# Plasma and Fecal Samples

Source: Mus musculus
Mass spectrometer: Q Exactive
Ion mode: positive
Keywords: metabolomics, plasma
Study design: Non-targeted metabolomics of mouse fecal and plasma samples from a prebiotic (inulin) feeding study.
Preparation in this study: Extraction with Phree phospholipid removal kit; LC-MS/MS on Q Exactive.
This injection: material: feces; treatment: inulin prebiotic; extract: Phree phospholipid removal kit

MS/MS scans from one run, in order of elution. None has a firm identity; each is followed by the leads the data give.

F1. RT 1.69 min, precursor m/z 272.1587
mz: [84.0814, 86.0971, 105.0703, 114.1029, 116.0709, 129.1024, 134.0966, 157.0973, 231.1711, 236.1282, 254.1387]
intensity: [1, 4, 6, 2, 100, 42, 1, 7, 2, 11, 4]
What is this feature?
By mass alone: 116.0709 C5H10NO2+.

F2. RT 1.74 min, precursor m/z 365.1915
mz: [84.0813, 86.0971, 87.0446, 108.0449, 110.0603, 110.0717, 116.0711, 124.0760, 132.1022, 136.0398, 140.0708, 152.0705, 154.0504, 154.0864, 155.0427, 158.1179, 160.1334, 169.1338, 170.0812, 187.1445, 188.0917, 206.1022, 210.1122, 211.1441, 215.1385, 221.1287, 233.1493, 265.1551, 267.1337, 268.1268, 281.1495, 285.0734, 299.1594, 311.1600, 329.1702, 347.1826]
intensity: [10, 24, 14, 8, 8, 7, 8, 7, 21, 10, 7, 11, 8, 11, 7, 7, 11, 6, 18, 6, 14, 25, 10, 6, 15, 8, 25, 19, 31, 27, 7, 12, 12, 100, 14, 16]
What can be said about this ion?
Likely formula C15H28N2O8 ([M+H]+, ion C15H29N2O8+). Confidence 0.73.
Fragment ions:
- m/z 347.1826 C15H27N2O7+ (H2O lost)
- m/z 329.1702 C15H25N2O6+ (2 H2O lost)
- m/z 311.1600 C15H23N2O5+ (3 H2O lost)
- m/z 299.1594 C14H23N2O5+ (CH6O3 lost)
- m/z 281.1495 C14H21N2O4+ (CH8O4 lost)
- m/z 267.1337 C13H19N2O4+ (C2H10O4 lost)
- m/z 265.1551 C14H21N2O3+
- m/z 233.1493 C10H21N2O4+
- m/z 221.1287 C12H17N2O2+
- m/z 215.1385 C10H19N2O3+
- m/z 211.1441 C11H19N2O2+
- m/z 206.1022 C8H16NO5+
- m/z 188.0917 C8H14NO4+
- m/z 187.1445 C9H19N2O2+
- m/z 170.0812 C8H12NO3+
- m/z 169.1338 C9H17N2O+
- m/z 160.1334 C8H18NO2+
- m/z 158.1179 C8H16NO2+
- m/z 154.0864 C8H12NO2+
- m/z 154.0504 C7H8NO3+
- m/z 152.0705 C8H10NO2+
- m/z 140.0708 C7H10NO2+
- m/z 136.0398 C7H6NO2+
- m/z 132.1022 C6H14NO2+
- m/z 124.0760 C7H10NO+
- m/z 116.0711 C5H10NO2+
- m/z 110.0603 C6H8NO+
- m/z 108.0449 C6H6NO+
- m/z 87.0446 C4H7O2+
- m/z 86.0971 C5H12N+
- m/z 84.0813 C5H10N+

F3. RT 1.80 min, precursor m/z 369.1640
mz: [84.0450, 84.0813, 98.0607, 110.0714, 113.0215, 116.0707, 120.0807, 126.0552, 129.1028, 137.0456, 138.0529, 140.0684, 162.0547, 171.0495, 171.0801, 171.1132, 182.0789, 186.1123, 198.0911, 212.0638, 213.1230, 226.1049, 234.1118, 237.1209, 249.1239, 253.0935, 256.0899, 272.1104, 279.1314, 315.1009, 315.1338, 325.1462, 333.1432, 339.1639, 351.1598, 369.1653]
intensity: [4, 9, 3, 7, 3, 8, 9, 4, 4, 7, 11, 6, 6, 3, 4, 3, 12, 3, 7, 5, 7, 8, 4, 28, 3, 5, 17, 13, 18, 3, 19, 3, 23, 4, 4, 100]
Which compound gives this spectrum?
Likely formula C15H26N2O7 ([M+Na]+, ion C15H26N2NaO7+). Another ion of the same compound would help confirm this. Confidence 0.71.
Fragment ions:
- m/z 369.1653 C15H26N2NaO7+ (precursor)
- m/z 279.1314 C12H20N2NaO4+ (C3H6O3 lost)
- m/z 272.1104 C10H19NNaO6+ (C5H7NO lost)
- m/z 249.1239 C13H17N2O3+
- m/z 237.1209 C10H18N2NaO3+
- m/z 226.1049 C9H17NNaO4+
- m/z 213.1230 C10H17N2O3+
- m/z 198.0911 C13H12NO+
- m/z 186.1123 C9H16NO3+
- m/z 182.0789 C7H13NNaO3+
- m/z 171.1132 C8H15N2O2+
- m/z 171.0801 C12H11O+
- m/z 171.0495 C4H11O7+
- m/z 162.0547 C9H8NO2+
- m/z 140.0684 C5H11NNaO2+
- m/z 138.0529 C5H9NNaO2+
- m/z 137.0456 C4H9O5+
- m/z 129.1028 C6H13N2O+
- m/z 126.0552 C6H8NO2+
- m/z 120.0807 C8H10N+
- m/z 116.0707 C5H10NO2+
- m/z 113.0215 C3H6NaO3+
- m/z 98.0607 C5H8NO+
- m/z 84.0813 C5H10N+
- m/z 84.0450 C4H6NO+

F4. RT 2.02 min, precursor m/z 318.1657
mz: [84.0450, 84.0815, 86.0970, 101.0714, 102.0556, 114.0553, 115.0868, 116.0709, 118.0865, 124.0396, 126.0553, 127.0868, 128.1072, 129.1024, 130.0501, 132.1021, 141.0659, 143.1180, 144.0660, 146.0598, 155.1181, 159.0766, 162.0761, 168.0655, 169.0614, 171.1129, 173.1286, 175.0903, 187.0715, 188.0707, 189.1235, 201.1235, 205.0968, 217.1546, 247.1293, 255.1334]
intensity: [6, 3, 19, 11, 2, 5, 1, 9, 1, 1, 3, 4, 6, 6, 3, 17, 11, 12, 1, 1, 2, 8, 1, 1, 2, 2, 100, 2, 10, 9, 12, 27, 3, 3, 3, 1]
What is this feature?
Likely formula C13H23N3O6 ([M+H]+, ion C13H24N3O6+). Confidence 0.85.
Fragment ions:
- m/z 201.1235 C9H17N2O3+
- m/z 189.1235 C8H17N2O3+
- m/z 188.0707 C11H10NO2+
- m/z 187.0715 C7H11N2O4+
- m/z 173.1286 C8H17N2O2+
- m/z 159.0766 C6H11N2O3+
- m/z 143.1180 C7H15N2O+
- m/z 141.0659 C6H9N2O2+
- m/z 132.1021 C6H14NO2+
- m/z 129.1024 C6H13N2O+
- m/z 128.1072 C7H14NO+
- m/z 127.0868 C6H11N2O+
- m/z 116.0709 C5H10NO2+
- m/z 114.0553 C5H8NO2+
- m/z 101.0714 C4H9N2O+
- m/z 86.0970 C5H12N+
- m/z 84.0450 C4H6NO+

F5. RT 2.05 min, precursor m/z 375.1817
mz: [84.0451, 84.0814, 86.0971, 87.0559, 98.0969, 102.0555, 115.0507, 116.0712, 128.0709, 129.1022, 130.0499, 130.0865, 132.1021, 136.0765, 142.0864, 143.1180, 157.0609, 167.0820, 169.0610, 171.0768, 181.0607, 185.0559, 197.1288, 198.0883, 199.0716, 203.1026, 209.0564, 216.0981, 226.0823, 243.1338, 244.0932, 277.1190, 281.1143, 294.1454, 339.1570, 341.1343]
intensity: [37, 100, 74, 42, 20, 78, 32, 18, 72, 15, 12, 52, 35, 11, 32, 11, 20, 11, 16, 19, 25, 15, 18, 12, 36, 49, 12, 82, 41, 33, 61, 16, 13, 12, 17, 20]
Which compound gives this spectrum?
By mass alone: 171.0768 C7H11N2O3+, 169.0610 C7H9N2O3+, 167.0820 C8H11N2O2+, 157.0609 C6H9N2O3+, 136.0765 C8H10NO+, 132.1021 C6H14NO2+, 130.0499 C5H8NO3+, 128.0709 C6H10NO2+, 116.0712 C5H10NO2+, 115.0507 C4H7N2O2+, 102.0555 C4H8NO2+, 98.0969 C6H12N+, 87.0559 C3H7N2O+, 86.0971 C5H12N+, 84.0814 C5H10N+, 84.0451 C4H6NO+. Commonly read as 86.0971 (leucine or isoleucine immonium), 84.0814 (lysine or pipecolate immonium), 84.0451 (glutamate or glutamine fragment), though other structures fit.

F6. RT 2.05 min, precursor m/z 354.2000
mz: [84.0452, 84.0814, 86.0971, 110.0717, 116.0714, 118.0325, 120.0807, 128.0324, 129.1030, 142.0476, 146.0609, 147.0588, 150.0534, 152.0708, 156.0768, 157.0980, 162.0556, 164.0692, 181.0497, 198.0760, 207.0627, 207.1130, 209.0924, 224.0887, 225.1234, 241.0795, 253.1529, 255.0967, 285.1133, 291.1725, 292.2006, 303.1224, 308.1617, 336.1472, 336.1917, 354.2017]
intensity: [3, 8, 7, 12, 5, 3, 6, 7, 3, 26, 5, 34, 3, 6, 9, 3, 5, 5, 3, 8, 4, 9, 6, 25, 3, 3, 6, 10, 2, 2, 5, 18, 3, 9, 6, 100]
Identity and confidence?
Likely formula C15H29N3O5 ([M+Na]+, ion C15H29N3NaO5+). Another ion of the same compound would help confirm this. Confidence 0.89.
Fragment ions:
- m/z 354.2017 C15H29N3NaO5+ (precursor)
- m/z 336.1917 C15H27N3NaO4+ (H2O lost)
- m/z 292.2006 C14H27N3NaO2+ (CH2O3 lost)
- m/z 255.0967 C9H16N2NaO5+ (C6H13N lost)
- m/z 253.1529 C11H22N2NaO3+
- m/z 241.0795 C8H14N2NaO5+
- m/z 225.1234 C11H17N2O3+
- m/z 224.0887 C9H15NNaO4+
- m/z 207.0627 C9H12NaO4+
- m/z 198.0760 C9H12NO4+
- m/z 181.0497 C9H9O4+
- m/z 164.0692 C7H11NNaO2+
- m/z 162.0556 C9H8NO2+
- m/z 157.0980 C7H13N2O2+
- m/z 156.0768 C6H10N3O2+
- m/z 152.0708 C8H10NO2+
- m/z 150.0534 C6H9NNaO2+
- m/z 146.0609 C9H8NO+
- m/z 142.0476 C4H9NNaO3+
- m/z 129.1030 C6H13N2O+
- m/z 128.0324 C3H7NNaO3+
- m/z 120.0807 C8H10N+
- m/z 116.0714 C5H10NO2+
- m/z 110.0717 C5H8N3+
- m/z 86.0971 C5H12N+
- m/z 84.0814 C5H10N+
- m/z 84.0452 C4H6NO+

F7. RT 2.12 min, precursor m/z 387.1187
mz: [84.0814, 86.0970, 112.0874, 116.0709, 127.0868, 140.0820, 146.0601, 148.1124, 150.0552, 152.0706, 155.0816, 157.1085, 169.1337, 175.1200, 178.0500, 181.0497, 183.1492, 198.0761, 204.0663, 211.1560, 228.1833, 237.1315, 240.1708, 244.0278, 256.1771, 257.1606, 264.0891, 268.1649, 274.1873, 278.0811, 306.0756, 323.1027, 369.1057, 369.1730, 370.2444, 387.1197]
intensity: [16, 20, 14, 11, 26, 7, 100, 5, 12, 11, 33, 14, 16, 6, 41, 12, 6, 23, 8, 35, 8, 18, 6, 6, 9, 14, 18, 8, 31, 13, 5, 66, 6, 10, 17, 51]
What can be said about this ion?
Precursor loses CH2O2 + H2O to 323.1027. By mass alone: 157.1085 C6H13N4O+, 148.1124 C10H14N+, 140.0820 C6H10N3O+, 127.0868 C6H11N2O+, 116.0709 C5H10NO2+, 86.0970 C5H12N+, 84.0814 C5H10N+. Commonly read as 86.0970 (leucine or isoleucine immonium), 84.0814 (lysine or pipecolate immonium), though other structures fit.

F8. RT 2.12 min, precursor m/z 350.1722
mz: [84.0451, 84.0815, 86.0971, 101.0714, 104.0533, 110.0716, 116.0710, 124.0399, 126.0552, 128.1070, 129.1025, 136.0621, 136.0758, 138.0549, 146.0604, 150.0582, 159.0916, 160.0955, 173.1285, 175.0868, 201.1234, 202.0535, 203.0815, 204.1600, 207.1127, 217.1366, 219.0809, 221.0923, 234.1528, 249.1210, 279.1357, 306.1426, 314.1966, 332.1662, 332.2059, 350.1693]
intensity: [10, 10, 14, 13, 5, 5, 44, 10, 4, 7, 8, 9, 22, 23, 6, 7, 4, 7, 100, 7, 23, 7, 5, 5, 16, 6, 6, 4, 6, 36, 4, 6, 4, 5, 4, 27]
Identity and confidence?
By mass alone: 129.1025 C6H13N2O+, 124.0399 C6H6NO2+, 116.0710 C5H10NO2+, 101.0714 C4H9N2O+, 86.0971 C5H12N+, 84.0815 C5H10N+, 84.0451 C4H6NO+.

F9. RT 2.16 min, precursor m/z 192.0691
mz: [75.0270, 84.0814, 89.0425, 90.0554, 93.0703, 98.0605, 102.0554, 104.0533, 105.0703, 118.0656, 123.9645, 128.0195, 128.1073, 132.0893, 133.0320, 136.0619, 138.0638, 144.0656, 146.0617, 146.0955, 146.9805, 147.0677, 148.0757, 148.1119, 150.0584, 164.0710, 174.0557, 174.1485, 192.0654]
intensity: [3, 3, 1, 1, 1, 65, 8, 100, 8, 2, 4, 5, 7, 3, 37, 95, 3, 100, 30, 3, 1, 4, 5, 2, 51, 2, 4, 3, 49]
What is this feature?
Likely N-acetyl-dl-methionine, CSCCC(NC(C)=O)C(=O)O (C7H13NO3S, [M+H]+). Likely class: Carboxylic acids and derivatives. Confidence 0.86.
Fragment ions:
- m/z 150.0584 C5H12NO2S+ (C2H2O lost)
- m/z 144.0656 C6H10NO3+ (CH4S lost)
- m/z 133.0320 C5H9O2S+ from *C(CCSC)C(=O)O
- m/z 128.1073 C7H14NO+ (O2S lost)
- m/z 104.0533 C4H10NS+ (C3H4O3 lost)
- m/z 102.0554 C4H8NO2+ (C3H6OS lost)
- m/z 98.0605 C5H8NO+ (C2H6O2S lost)
Ranked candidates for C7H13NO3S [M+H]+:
- N-acetyl-dl-methionine, CSCCC(NC(C)=O)C(=O)O 0.86
- none of these 0.14

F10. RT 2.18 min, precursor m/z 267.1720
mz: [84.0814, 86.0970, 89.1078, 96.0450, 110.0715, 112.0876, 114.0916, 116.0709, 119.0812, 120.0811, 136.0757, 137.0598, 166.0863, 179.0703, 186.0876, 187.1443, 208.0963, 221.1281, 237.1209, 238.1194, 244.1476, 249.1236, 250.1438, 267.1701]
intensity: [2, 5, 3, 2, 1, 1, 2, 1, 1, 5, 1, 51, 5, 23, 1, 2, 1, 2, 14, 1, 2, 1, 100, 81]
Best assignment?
Likely COc1cc(CCC(=O)NCCCCN)ccc1O (C14H22N2O3, [M+H]+). Confidence 0.71.
Fragment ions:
- m/z 267.1701 C14H23N2O3+ (precursor)
- m/z 250.1438 C14H20NO3+ (NH3 lost)
- m/z 179.0703 C10H11O3+ from *C(=O)CCc1ccc(O)c(OC)c1
- m/z 166.0863 C9H12NO2+
- m/z 137.0598 C8H9O2+ from *Cc1ccc(O)c(OC)c1
- m/z 120.0811 C8H10N+
- m/z 86.0970 C5H12N+
Ranked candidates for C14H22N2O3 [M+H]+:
- COc1cc(CCC(=O)NCCCCN)ccc1O 0.71
- none of these 0.29

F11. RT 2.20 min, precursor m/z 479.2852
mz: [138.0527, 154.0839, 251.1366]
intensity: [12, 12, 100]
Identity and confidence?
The ion is C22H40N4NaO6+. Confidence 0.97.
Fragment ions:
- m/z 154.0839 C6H13NNaO2+
- m/z 138.0527 C5H9NNaO2+

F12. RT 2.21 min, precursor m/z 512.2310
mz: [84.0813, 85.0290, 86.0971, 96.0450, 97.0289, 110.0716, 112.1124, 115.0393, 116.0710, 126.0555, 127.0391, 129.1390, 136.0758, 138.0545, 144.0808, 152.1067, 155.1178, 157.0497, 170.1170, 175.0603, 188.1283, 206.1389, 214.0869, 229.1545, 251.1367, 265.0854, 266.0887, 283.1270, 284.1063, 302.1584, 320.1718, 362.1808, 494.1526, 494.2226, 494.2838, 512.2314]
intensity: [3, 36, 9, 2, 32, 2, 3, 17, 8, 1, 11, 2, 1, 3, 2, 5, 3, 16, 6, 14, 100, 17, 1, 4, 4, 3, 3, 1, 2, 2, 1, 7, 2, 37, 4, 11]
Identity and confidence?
Likely formula C21H37NO13 ([M+H]+, ion C21H38NO13+). Confidence 0.70.
Fragment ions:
- m/z 512.2314 C21H38NO13+ (precursor)
- m/z 494.2226 C21H36NO12+ (H2O lost)
- m/z 362.1808 C16H28NO8+
- m/z 206.1389 C9H20NO4+
- m/z 188.1283 C9H18NO3+
- m/z 175.0603 C7H11O5+
- m/z 170.1170 C9H16NO2+
- m/z 157.0497 C7H9O4+
- m/z 152.1067 C9H14NO+
- m/z 127.0391 C6H7O3+
- m/z 116.0710 C5H10NO2+
- m/z 115.0393 C5H7O3+
- m/z 97.0289 C5H5O2+
- m/z 86.0971 C5H12N+
- m/z 85.0290 C4H5O2+

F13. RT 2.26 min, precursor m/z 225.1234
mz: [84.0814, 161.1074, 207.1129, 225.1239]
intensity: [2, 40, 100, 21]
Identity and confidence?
Likely formula C11H16N2O3 ([M+H]+, ion C11H17N2O3+). A better scan would help confirm this. Confidence 0.85.
Fragment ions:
- m/z 225.1239 C11H17N2O3+ (precursor)
- m/z 207.1129 C11H15N2O2+ (H2O lost)
- m/z 161.1074 C10H13N2+ (CH2O2 + H2O lost)

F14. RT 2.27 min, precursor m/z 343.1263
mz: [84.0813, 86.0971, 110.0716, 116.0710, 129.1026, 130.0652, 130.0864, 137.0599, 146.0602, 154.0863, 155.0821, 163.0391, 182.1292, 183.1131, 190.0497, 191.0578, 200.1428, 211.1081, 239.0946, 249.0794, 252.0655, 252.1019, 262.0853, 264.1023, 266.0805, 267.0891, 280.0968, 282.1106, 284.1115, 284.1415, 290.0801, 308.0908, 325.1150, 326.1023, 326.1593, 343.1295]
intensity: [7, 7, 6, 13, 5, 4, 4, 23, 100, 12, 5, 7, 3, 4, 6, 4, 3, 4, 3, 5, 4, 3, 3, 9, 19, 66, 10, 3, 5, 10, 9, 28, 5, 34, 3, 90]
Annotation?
Ranked ion formulas (unconfirmed): C16H20N2NaO5+, score 0.31. Precursor loses H2O + NH3 to 308.0908. By mass alone: 116.0710 C5H10NO2+, 86.0971 C5H12N+, 84.0813 C5H10N+.

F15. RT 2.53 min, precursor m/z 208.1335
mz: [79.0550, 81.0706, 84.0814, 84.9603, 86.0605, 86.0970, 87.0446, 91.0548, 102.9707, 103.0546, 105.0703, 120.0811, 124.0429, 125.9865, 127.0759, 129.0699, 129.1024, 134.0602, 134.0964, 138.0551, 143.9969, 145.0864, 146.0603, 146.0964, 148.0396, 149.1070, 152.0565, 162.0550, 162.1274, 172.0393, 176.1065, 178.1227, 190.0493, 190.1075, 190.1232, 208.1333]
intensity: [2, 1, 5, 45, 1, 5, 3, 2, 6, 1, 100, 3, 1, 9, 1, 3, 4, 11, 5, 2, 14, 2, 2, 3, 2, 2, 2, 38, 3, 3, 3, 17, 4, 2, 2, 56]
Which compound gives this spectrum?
Tentative composition C12H18NO2+. Confidence 0.74.
Fragment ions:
- m/z 208.1333 C12H18NO2+ (precursor)
- m/z 178.1227 C11H16NO+ (CH2O lost)
- m/z 134.0964 C9H12N+ (C3H6O2 lost)
- m/z 134.0602 C8H8NO+ (C4H10O lost)
- m/z 105.0703 C8H9+
- m/z 86.0970 C5H12N+
- m/z 84.0814 C5H10N+

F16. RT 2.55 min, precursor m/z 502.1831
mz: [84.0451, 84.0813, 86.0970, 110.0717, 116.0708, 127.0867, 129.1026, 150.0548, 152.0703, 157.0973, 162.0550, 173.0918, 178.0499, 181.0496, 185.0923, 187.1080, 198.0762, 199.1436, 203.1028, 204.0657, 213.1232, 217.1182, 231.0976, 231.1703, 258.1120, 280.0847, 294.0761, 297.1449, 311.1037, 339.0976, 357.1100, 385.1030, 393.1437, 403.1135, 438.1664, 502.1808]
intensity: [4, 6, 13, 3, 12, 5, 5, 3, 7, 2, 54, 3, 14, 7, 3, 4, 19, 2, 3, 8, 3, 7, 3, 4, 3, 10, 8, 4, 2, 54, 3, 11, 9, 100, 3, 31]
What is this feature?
By mass alone: 116.0708 C5H10NO2+, 86.0970 C5H12N+, 84.0813 C5H10N+.
